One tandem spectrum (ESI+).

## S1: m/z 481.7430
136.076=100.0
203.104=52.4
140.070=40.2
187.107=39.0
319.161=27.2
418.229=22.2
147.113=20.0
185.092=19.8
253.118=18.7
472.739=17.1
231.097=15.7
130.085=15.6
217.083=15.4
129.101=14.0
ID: Formula: undetermined. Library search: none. RT = 0.7 min

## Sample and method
Organism or sample type: Mus musculus
Mass spectrometer: impact
This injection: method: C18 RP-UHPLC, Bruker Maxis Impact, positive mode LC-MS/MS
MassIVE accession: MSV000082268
